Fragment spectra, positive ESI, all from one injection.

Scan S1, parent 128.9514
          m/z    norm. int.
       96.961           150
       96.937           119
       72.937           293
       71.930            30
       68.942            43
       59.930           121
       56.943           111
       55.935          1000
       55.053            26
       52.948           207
Reads as inorganic or metal-containing ion. Confidence 0.80.

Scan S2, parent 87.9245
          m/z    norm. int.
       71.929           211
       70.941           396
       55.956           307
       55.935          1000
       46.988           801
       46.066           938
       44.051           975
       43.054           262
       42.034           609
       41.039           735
Unassigned.

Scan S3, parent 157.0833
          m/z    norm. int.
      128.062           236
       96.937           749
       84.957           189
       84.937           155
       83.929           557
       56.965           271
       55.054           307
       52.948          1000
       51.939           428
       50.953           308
Reads as inorganic or metal-containing ion. Confidence 0.80.

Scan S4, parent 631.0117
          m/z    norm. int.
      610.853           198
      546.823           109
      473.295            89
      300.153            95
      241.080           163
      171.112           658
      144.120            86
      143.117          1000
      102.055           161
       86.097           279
Low-mass fragments fit 171.112 C8H15N2O2+, 102.055 C4H8NO2+, 86.097 C5H12N+. Possible markers: 86.097 (leucine or isoleucine immonium).

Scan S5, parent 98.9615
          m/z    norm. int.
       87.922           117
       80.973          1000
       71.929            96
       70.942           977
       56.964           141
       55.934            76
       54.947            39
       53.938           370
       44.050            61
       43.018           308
Reads as inorganic or metal-containing ion. Confidence 0.80.

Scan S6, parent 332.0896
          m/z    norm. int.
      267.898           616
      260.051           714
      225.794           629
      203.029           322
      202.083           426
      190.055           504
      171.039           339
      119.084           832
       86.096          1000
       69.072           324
Low-mass fragments fit 171.039 C6H7N2O4+, 86.096 C5H12N+. Possible markers: 86.096 (leucine or isoleucine immonium).

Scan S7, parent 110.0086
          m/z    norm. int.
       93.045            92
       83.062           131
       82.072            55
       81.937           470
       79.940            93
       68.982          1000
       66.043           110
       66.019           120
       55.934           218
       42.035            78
Reads as inorganic or metal-containing ion. Confidence 0.80.

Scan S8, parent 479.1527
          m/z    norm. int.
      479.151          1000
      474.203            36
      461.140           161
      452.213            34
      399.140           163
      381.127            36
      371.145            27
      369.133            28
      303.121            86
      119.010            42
Neutral losses: C6H8O6 to 303.121.

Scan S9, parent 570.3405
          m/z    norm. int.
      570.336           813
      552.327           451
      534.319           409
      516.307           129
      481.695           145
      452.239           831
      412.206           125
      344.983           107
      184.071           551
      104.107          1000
Neutral losses: H2O to 552.327, 2 H2O to 534.319, 3 H2O to 516.307. Low-mass fragments fit 104.107 C5H14NO+. Possible markers: 104.107 (choline).

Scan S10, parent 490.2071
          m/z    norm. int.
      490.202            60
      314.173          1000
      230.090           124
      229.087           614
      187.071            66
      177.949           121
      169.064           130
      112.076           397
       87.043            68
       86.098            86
Neutral losses: C6H8O6 to 314.173. Low-mass fragments fit 112.076 C6H10NO+.

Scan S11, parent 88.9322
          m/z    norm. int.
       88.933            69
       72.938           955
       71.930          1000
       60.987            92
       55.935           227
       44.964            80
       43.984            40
Reads as inorganic or metal-containing ion. Confidence 0.80.

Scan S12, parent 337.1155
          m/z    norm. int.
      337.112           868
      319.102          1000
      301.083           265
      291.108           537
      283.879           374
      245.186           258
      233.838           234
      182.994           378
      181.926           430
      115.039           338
Neutral losses: CH2O2 to 291.108. Low-mass fragments fit 115.039 C5H7O3+.

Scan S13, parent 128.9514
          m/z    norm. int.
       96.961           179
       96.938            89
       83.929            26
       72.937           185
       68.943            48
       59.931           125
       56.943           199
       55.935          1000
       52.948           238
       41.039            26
Reads as inorganic or metal-containing ion. Confidence 0.80.

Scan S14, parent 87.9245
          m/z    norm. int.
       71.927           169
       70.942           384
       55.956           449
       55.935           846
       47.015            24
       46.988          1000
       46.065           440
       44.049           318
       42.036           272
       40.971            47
Unknown.

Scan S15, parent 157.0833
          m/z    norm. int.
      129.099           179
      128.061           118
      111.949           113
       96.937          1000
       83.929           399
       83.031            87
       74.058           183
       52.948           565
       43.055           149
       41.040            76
Reads as inorganic or metal-containing ion. Confidence 0.80.

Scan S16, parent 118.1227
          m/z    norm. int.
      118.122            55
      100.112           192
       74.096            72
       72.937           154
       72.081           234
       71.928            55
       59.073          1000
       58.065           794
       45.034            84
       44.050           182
Likely N,N-Diethylethanolamine, CCN(CC)CCO (C6H15NO, [M+H]+). Likely class: Organonitrogen compounds. Confidence 0.78.
Chance of each structure for C6H15NO [M+H]+: N,N-Diethylethanolamine, CCN(CC)CCO: 0.78; none of these: 0.22
Peak assignments: 44.050 C2H6N+ (loss of C4H10O); 45.034 C2H5O+ (loss of C4H11N); 58.065 C3H8N+ (loss of C3H8O); 72.081 C4H10N+ (loss of C2H6O); 74.096 C4H12N+ (loss of C2H4O); 100.112 C6H14N+ (loss of H2O); 118.122 C6H16NO+ (precursor)

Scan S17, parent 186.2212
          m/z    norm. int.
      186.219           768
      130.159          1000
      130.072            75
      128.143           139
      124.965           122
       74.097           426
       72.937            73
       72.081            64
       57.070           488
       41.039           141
Candidate ion formulas, none certain: C12H28N+ (51% of fragment height). The first would be C12H27N as [M+H]+. Under C12H28N+: fragment formulas: 130.159 C8H20N+, 128.143 C8H18N+, 74.097 C4H12N+, 72.081 C4H10N+, 57.070 C4H9+, 41.039 C3H5+. Neutral losses: C4H8 to 130.159.

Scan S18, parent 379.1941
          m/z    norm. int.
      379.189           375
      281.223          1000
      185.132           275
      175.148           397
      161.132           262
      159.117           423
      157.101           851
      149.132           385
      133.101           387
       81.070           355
Tentative composition C21H31O4S+. Confidence 0.65.
Peak assignments: 81.070 C6H9+; 133.101 C10H13+; 149.132 C11H17+; 157.101 C12H13+; 159.117 C12H15+; 161.132 C12H17+; 175.148 C13H19+; 185.132 C14H17+; 379.189 C21H31O4S+ (precursor)

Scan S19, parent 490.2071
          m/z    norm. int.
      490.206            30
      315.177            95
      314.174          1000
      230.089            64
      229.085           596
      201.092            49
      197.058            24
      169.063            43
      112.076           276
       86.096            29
Likely formula C25H31NO9 ([M+H]+, ion C25H32NO9+). Likely class: Organooxygen compounds. Confidence 0.88.
Chance of each structure for C25H31NO9 [M+H]+: COc1cc(C=CC=CC=CC(=O)N2CCCCC2)ccc1OC1OC(C(=O)O)C(O)C(O)C1O (in silico): 0.15; none of these: 0.85
Peak assignments: 112.076 C6H10NO+; 229.085 C14H13O3+; 314.174 C19H24NO3+; 490.206 C25H32NO9+ (precursor)

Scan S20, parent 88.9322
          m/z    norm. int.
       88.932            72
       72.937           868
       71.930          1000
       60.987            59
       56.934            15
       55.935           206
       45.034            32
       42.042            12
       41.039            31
Reads as inorganic or metal-containing ion. Confidence 0.80.

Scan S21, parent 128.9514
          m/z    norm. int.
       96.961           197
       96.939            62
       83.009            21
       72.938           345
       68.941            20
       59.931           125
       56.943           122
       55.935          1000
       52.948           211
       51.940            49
Reads as inorganic or metal-containing ion. Confidence 0.80.

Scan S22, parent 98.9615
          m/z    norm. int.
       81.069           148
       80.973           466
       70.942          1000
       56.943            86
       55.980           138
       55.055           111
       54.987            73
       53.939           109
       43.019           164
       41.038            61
Reads as inorganic or metal-containing ion. Confidence 0.80.

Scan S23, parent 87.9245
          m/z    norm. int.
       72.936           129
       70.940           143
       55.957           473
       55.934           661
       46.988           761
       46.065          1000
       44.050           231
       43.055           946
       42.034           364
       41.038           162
Unknown.

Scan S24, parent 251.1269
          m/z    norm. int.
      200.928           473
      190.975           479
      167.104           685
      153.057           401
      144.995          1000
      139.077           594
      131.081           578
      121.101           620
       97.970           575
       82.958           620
Low-mass fragments fit 131.081 C5H11N2O2+, 121.101 C9H13+.

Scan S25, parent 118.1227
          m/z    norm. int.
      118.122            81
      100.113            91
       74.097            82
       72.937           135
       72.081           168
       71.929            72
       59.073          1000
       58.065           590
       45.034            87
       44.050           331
Likely N,N-Diethylethanolamine, CCN(CC)CCO (C6H15NO, [M+H]+). Likely class: Organonitrogen compounds. Confidence 0.79.
Chance of each structure for C6H15NO [M+H]+: N,N-Diethylethanolamine, CCN(CC)CCO: 0.79; none of these: 0.21
Peak assignments: 44.050 C2H6N+ (loss of C4H10O); 45.034 C2H5O+ (loss of C4H11N); 58.065 C3H8N+ (loss of C3H8O); 72.081 C4H10N+ (loss of C2H6O); 74.097 C4H12N+ (loss of C2H4O); 100.113 C6H14N+ (loss of H2O); 118.122 C6H16NO+ (precursor)

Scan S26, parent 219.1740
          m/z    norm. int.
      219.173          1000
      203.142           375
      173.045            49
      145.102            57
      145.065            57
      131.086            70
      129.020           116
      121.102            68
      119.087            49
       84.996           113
Composition C15H23O+; not identified further.

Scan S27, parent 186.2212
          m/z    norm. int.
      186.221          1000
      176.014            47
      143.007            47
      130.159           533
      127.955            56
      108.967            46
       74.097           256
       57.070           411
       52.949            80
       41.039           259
Tentative composition C12H28N+. This spectrum alone may not be enough to confirm it. Confidence 0.84.
Peak assignments: 41.039 C3H5+; 57.070 C4H9+; 74.097 C4H12N+; 130.159 C8H20N+ (loss of C4H8); 186.221 C12H28N+ (precursor)

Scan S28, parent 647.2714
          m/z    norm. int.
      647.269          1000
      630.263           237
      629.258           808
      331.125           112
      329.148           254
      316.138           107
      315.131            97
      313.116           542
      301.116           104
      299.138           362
Candidate ion formulas, none certain: C34H42ClF2N2O6+ (97% of fragment height); C34H39N4O9+ (90% of fragment height). The first would be C34H41ClF2N2O6 as [M+H]+. Neutral losses: H2O to 629.258.

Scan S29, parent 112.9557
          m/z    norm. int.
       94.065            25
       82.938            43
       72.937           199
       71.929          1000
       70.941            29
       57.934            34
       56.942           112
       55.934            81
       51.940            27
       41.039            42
Reads as inorganic or metal-containing ion. Confidence 0.80.

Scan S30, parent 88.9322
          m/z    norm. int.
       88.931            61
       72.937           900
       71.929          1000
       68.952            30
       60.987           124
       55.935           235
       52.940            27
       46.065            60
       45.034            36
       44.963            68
Reads as inorganic or metal-containing ion. Confidence 0.80.

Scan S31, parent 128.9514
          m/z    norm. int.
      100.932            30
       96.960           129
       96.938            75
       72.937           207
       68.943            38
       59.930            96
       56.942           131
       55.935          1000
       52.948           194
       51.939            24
Reads as inorganic or metal-containing ion. Confidence 0.80.

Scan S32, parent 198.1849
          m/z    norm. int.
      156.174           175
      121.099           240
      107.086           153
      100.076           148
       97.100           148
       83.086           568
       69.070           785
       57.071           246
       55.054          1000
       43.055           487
Likely Azacyclotridecan-2-one, O=C1CCCCCCCCCCCN1 (C12H23NO, [M+H]+). Confidence 0.73.
Chance of each structure for C12H23NO [M+H]+: Azacyclotridecan-2-one, O=C1CCCCCCCCCCCN1: 0.73; none of these: 0.27
Peak assignments: 43.055 C3H7+; 55.054 C4H7+; 57.071 C4H9+; 69.070 C5H9+; 83.086 C6H11+; 97.100 C7H13+; 100.076 C5H10NO+ (loss of C7H14); 107.086 C8H11+ (loss of C4H13NO); 156.174 C10H22N+ (loss of C2H2O)

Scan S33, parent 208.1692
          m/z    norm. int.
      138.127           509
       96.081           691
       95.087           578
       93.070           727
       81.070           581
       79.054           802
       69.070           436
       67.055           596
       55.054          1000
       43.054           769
Tentative composition C13H22NO+. This spectrum alone may not be enough to confirm it. Confidence 0.81.
Peak assignments: 43.054 C3H7+; 55.054 C4H7+; 67.055 C5H7+; 69.070 C5H9+; 79.054 C6H7+; 81.070 C6H9+; 93.070 C7H9+; 96.081 C6H10N+; 138.127 C9H16N+ (loss of C4H6O)

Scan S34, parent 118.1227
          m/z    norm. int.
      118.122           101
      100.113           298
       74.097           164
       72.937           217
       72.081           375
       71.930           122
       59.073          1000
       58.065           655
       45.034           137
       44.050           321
Likely N,N-Diethylethanolamine, CCN(CC)CCO (C6H15NO, [M+H]+). Likely class: Organonitrogen compounds. Confidence 0.79.
Chance of each structure for C6H15NO [M+H]+: N,N-Diethylethanolamine, CCN(CC)CCO: 0.79; none of these: 0.21
Peak assignments: 44.050 C2H6N+ (loss of C4H10O); 45.034 C2H5O+ (loss of C4H11N); 58.065 C3H8N+ (loss of C3H8O); 72.081 C4H10N+ (loss of C2H6O); 74.097 C4H12N+ (loss of C2H4O); 100.113 C6H14N+ (loss of H2O); 118.122 C6H16NO+ (precursor)

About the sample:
Organism or sample type: Homo sapiens
Mass spectrometer: 6545 Q-TOF LC/MS
Data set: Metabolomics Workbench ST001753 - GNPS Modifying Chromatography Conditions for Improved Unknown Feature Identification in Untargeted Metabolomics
Keywords: GNPS
Repository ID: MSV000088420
